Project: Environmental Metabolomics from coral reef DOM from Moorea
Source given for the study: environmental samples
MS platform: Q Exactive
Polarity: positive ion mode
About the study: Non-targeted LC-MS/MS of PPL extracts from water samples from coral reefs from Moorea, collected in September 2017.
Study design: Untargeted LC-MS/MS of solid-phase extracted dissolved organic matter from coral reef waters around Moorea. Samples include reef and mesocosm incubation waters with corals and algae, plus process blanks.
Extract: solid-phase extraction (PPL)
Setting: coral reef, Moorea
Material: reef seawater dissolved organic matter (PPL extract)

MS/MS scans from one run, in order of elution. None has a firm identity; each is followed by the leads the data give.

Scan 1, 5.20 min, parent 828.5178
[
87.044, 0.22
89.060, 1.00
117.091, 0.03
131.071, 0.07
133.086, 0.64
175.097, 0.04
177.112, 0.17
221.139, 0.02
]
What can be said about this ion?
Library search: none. Formula: undetermined. Small ions: 133.086 C6H13O3+, 131.071 C6H11O3+, 89.060 C4H9O2+, 87.044 C4H7O2+. Commonly read as 133.086 (polyethylene glycol unit), 89.060 (polyethylene glycol unit), though other structures fit.

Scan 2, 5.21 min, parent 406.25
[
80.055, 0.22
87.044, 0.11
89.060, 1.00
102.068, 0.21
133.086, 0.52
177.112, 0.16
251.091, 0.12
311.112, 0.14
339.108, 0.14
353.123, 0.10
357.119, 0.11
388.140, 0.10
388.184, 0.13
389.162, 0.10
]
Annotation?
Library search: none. Formula: undetermined. Small ions: 133.086 C6H13O3+, 89.060 C4H9O2+, 87.044 C4H7O2+. Commonly read as 133.086 (polyethylene glycol unit), 89.060 (polyethylene glycol unit), though other structures fit.

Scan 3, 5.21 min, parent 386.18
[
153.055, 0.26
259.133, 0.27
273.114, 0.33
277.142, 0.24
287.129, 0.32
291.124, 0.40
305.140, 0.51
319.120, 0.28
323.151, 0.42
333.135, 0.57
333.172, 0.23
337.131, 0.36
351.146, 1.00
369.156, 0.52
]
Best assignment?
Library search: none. Formula: undetermined. Small ions: 153.055 C8H9O3+.

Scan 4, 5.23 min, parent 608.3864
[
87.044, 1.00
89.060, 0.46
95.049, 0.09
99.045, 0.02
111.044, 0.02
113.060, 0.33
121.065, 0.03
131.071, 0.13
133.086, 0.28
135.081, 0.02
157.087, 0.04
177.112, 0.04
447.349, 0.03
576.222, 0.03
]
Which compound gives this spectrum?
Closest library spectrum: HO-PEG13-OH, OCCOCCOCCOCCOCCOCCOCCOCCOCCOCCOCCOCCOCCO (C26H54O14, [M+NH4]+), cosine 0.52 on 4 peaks; too weak to name it. Formula: undetermined. Small ions: 133.086 C6H13O3+, 131.071 C6H11O3+, 113.060 C6H9O2+, 95.049 C6H7O+, 89.060 C4H9O2+, 87.044 C4H7O2+. Commonly read as 133.086 (polyethylene glycol unit), 89.060 (polyethylene glycol unit), though other structures fit.

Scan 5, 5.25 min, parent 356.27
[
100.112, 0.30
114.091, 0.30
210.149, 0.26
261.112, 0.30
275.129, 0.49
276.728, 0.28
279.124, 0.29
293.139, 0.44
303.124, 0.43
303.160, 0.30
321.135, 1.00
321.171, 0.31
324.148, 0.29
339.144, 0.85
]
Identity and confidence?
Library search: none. Formula: undetermined. Small ions: 114.091 C6H12NO+, 100.112 C6H14N+.

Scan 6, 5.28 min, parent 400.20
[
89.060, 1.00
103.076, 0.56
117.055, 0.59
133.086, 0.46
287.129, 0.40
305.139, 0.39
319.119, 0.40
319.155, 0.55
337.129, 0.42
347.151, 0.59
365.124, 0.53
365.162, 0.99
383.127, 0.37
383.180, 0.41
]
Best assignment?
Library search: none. Formula: undetermined. Small ions: 133.086 C6H13O3+, 117.055 C5H9O3+, 103.076 C5H11O2+, 89.060 C4H9O2+. Commonly read as 133.086 (polyethylene glycol unit), 89.060 (polyethylene glycol unit), though other structures fit.

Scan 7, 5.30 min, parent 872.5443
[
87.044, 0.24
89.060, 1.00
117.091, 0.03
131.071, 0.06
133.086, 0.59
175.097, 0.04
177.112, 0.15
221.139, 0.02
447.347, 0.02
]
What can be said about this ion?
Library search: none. Formula: undetermined. Small ions: 133.086 C6H13O3+, 131.071 C6H11O3+, 89.060 C4H9O2+, 87.044 C4H7O2+. Commonly read as 133.086 (polyethylene glycol unit), 89.060 (polyethylene glycol unit), though other structures fit.

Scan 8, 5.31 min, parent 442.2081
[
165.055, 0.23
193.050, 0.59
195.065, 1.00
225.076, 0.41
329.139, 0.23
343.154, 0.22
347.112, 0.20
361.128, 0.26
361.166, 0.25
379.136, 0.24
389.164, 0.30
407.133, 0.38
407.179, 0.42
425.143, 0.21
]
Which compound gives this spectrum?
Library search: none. Formula: undetermined.

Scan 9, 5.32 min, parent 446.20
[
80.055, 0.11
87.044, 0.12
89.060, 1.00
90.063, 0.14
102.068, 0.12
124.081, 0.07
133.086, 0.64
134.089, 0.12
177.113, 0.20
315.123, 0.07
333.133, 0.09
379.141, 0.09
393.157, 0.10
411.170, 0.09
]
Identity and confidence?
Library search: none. Formula: undetermined. Small ions: 133.086 C6H13O3+, 89.060 C4H9O2+, 87.044 C4H7O2+. Commonly read as 133.086 (polyethylene glycol unit), 89.060 (polyethylene glycol unit), though other structures fit.

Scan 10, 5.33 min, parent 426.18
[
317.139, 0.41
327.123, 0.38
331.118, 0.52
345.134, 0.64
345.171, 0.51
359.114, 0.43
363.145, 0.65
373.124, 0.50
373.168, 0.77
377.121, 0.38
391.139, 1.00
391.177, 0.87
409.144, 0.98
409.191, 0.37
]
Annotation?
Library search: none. Formula: undetermined.

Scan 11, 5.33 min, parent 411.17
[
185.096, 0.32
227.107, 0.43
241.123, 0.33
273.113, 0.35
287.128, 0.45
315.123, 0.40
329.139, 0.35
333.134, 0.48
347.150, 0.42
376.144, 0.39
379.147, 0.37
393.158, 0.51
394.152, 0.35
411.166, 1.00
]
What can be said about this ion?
Probably not a sample metabolite as such: calcium adduct ion, CaC16H34NO6Cl+. (p = 0.74)

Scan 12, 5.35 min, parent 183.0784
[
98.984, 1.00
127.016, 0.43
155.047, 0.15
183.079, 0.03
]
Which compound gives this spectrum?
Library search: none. Formula: undetermined.

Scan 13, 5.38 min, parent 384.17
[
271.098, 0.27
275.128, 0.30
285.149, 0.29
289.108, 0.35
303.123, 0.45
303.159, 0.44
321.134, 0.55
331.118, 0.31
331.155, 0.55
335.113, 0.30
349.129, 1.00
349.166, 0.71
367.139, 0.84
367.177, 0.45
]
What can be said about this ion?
Reads as metal adduct ion. (p = 0.78)

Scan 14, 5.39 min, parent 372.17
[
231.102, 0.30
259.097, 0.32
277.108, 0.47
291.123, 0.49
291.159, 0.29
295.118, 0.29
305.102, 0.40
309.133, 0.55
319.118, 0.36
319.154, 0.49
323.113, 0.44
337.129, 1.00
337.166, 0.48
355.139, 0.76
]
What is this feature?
Probably not a sample metabolite as such: calcium adduct ion, CaC16H30NO6+. (p = 0.80)

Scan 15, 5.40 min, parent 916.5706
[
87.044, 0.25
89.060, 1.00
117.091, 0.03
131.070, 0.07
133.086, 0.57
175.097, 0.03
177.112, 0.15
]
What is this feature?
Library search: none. Formula: undetermined. Small ions: 133.086 C6H13O3+, 131.070 C6H11O3+, 89.060 C4H9O2+, 87.044 C4H7O2+. Commonly read as 133.086 (polyethylene glycol unit), 89.060 (polyethylene glycol unit), though other structures fit.

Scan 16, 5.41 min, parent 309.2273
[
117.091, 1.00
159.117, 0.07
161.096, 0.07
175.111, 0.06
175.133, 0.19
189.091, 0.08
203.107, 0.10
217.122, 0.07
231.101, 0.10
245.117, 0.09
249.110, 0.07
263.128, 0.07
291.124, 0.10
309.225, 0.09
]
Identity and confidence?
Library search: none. Formula: undetermined. Small ions: 117.091 C6H13O2+.

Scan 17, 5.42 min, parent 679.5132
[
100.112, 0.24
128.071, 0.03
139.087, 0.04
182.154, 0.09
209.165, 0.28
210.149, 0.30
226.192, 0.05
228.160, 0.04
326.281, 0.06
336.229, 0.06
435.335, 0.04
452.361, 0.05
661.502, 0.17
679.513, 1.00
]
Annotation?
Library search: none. Formula: undetermined. Small ions: 139.087 C7H11N2O+, 128.071 C6H10NO2+, 100.112 C6H14N+.

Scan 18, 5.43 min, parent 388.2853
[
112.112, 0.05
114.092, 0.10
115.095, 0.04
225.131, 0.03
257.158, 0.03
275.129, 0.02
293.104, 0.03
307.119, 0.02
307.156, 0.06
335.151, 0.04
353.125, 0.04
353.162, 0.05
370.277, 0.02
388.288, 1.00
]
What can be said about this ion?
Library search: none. Formula: undetermined. Small ions: 114.092 C6H12NO+, 112.112 C7H14N+.

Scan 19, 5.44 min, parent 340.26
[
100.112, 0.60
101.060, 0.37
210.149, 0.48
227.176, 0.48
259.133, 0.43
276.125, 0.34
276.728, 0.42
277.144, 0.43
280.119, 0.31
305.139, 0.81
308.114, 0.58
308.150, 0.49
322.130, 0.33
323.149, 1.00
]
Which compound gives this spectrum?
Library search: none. Formula: undetermined. Small ions: 101.060 C5H9O2+, 100.112 C6H14N+.

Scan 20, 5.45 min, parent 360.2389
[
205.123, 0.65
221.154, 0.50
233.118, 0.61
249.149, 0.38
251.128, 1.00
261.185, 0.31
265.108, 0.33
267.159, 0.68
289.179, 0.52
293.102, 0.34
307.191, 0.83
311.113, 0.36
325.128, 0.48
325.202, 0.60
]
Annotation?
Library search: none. Formula: undetermined.

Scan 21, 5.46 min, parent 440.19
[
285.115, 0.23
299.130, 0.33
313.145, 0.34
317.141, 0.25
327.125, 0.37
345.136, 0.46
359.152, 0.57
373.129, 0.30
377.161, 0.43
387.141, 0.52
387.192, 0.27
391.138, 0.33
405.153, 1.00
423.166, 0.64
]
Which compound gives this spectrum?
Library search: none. Formula: undetermined.

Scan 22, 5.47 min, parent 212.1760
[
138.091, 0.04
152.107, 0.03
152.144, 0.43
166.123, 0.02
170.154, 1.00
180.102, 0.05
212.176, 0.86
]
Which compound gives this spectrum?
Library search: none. Formula: undetermined. Small ions: 170.154 C10H20NO+, 152.144 C10H18N+.

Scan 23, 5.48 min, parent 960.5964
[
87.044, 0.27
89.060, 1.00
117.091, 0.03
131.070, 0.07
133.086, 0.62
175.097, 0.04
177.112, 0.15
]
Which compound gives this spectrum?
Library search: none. Formula: undetermined. Small ions: 133.086 C6H13O3+, 131.070 C6H11O3+, 89.060 C4H9O2+, 87.044 C4H7O2+. Commonly read as 133.086 (polyethylene glycol unit), 89.060 (polyethylene glycol unit), though other structures fit.

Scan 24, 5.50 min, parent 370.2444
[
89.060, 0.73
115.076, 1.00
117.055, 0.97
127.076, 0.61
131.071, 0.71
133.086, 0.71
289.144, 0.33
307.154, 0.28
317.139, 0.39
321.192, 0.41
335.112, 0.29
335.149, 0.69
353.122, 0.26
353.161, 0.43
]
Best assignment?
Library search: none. Formula: undetermined. Small ions: 133.086 C6H13O3+, 131.071 C6H11O3+, 127.076 C7H11O2+, 117.055 C5H9O3+, 115.076 C6H11O2+, 89.060 C4H9O2+. Commonly read as 133.086 (polyethylene glycol unit), 89.060 (polyethylene glycol unit), though other structures fit.

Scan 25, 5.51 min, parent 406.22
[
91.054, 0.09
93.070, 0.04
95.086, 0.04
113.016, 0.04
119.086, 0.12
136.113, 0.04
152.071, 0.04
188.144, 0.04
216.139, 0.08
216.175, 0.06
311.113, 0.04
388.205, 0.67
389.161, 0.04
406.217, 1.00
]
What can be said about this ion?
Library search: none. Formula: undetermined. Small ions: 152.071 C8H10NO2+, 136.113 C9H14N+, 119.086 C9H11+, 95.086 C7H11+, 93.070 C7H9+, 91.054 C7H7+.

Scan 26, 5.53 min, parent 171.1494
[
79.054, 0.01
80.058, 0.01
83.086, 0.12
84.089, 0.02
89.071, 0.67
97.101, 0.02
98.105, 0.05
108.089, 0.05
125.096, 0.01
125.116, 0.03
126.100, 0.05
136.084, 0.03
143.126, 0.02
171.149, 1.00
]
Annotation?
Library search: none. Formula: undetermined. Small ions: 89.071 C3H9N2O+, 83.086 C6H11+.

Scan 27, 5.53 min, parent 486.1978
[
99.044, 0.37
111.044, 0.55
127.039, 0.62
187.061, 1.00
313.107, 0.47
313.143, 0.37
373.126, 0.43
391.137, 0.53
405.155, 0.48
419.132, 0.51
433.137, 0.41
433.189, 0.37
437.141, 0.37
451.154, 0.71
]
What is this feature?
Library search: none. Formula: undetermined. Small ions: 127.039 C6H7O3+, 111.044 C6H7O2+, 99.044 C5H7O2+.

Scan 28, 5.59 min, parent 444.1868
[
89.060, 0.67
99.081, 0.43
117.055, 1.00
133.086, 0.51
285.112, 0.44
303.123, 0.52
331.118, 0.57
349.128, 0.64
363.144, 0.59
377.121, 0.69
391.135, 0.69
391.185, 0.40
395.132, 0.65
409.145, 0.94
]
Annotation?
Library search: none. Formula: undetermined. Small ions: 133.086 C6H13O3+, 117.055 C5H9O3+, 99.081 C6H11O+, 89.060 C4H9O2+. Commonly read as 133.086 (polyethylene glycol unit), 89.060 (polyethylene glycol unit), though other structures fit.

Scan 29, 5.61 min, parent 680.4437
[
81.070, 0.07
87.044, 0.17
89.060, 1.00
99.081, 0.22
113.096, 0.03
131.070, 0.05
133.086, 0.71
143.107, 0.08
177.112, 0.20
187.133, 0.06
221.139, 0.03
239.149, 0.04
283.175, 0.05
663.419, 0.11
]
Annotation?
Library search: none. Formula: undetermined. Small ions: 143.107 C8H15O2+, 133.086 C6H13O3+, 131.070 C6H11O3+, 99.081 C6H11O+, 89.060 C4H9O2+, 87.044 C4H7O2+, 81.070 C6H9+. Commonly read as 133.086 (polyethylene glycol unit), 89.060 (polyethylene glycol unit), though other structures fit.
